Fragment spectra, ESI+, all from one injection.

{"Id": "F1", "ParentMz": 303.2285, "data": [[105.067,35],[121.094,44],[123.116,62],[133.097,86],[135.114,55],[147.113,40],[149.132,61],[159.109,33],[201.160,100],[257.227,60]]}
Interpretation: Tentative formulas, best first: C15H31N2O4+ (score 0.61, explains 55%). Top candidate: [M+H]+ of C15H30N2O4. If C15H31N2O4+: main product ions: 201.160 C10H21N2O2+, 149.132 C11H17+, 147.113 C6H15N2O2+, 135.114 C5H15N2O2+, 133.097 C5H13N2O2+, 123.116 C9H15+. It comes off at 7.1 min.

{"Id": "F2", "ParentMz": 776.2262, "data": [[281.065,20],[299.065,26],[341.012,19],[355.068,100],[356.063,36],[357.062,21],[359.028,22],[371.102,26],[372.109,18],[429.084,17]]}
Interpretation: Likely siloxane background ion. This scan alone may not settle the call. Confidence 0.93. It comes off at 9.1 min.

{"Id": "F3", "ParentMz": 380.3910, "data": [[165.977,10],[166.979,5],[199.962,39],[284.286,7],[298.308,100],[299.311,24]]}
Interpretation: Best ion formula, uncertain: C25H50NO+. This scan alone may not settle the call. Confidence 0.83. It comes off at 9.0 min.
Annotated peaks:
  298.308 C19H40NO+ (C6H10 lost)

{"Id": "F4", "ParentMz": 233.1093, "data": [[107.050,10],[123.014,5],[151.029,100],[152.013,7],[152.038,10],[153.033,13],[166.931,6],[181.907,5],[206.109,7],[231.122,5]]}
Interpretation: Composition C13H17N2S+; not identified further. This scan alone may not settle the call. Much of the strong signal is not assigned to this ion. It comes off at 4.3 min.

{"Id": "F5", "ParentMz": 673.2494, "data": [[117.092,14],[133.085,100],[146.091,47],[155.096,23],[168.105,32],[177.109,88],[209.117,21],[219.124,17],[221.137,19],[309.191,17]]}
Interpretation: Best ion formula, uncertain: C34H41O14+. The call may need more than this one scan. Much of the strong signal is not assigned to this ion. It comes off at 4.7 min.

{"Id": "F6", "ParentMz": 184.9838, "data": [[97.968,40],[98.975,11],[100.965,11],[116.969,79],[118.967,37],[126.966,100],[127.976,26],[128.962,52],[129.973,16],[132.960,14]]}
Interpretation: Likely inorganic or metal-containing ion. This scan alone may not settle the call. Confidence 0.72. It comes off at 12.4 min.

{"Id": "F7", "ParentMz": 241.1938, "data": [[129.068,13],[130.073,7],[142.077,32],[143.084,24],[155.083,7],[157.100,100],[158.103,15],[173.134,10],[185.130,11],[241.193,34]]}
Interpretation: Tentative formulas, best first: C18H25+ (score 0.64, explains 36%). If C18H25+: assigned ions: 173.134 C13H17+, 157.100 C12H13+. It comes off at 6.7 min.

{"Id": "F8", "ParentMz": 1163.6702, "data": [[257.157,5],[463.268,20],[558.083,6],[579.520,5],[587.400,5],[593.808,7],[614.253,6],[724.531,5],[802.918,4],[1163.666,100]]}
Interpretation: Best ion formula, uncertain: C60H100NaO20+. Another ion of the same compound would help confirm this. It comes off at 8.3 min.

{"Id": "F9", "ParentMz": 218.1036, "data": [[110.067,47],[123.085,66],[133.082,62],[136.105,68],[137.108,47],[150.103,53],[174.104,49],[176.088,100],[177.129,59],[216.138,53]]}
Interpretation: No annotation. It comes off at 12.2 min.

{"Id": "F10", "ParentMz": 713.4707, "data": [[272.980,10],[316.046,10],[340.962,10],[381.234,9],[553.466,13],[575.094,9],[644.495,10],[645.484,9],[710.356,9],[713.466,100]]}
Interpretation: Best ion formula, uncertain: C37H71NaO9P+. Another ion of the same compound would help confirm this. It comes off at 11.7 min.

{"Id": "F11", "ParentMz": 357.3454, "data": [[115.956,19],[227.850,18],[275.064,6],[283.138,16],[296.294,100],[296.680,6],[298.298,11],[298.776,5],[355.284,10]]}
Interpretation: Tentative formulas, best first: C21H45N2O2+ (score 0.10, explains 37%). It comes off at 6.2 min.

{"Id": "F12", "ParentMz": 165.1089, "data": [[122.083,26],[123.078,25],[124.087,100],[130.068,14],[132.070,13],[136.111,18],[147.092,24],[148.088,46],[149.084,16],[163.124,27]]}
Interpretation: Not annotated. It comes off at 12.2 min.

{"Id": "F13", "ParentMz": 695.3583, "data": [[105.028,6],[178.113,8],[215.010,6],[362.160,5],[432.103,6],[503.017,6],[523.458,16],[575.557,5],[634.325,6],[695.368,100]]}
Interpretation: Best ion formula, uncertain: C34H56NaO13+. Another ion of the same compound would help confirm this. It comes off at 6.6 min.

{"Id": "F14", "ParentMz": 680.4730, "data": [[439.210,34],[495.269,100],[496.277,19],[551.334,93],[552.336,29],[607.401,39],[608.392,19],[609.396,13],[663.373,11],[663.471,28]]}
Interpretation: Best ion formula, uncertain: C42H67NO4P+. This scan alone may not settle the call. It comes off at 10.4 min.

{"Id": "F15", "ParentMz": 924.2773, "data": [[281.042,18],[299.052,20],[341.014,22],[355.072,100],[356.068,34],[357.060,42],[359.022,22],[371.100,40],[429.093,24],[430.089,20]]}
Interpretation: Likely siloxane background ion. This scan alone may not settle the call. Confidence 0.87. It comes off at 10.0 min.

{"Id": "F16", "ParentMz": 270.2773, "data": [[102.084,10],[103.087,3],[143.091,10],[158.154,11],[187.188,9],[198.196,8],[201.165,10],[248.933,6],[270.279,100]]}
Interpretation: Composition C17H36NO+; not identified further. This scan alone may not settle the call. It comes off at 7.4 min.

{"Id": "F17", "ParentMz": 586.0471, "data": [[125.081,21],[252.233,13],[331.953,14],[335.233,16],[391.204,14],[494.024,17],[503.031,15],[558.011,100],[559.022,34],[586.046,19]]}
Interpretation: Tentative formulas, best first: C15H23N3NaO16P2+ (score 0.23, explains 65%). It comes off at 9.4 min.

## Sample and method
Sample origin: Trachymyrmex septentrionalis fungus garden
Acquired on: maXis
Sample: extract: dichloromethane-methanol 2:1; material: fungus garden; latitude and longitude as deposited: 34.92 N, 79.35 W; method: reverse phase C18, ESI positive, maXis Q-TOF
Dataset: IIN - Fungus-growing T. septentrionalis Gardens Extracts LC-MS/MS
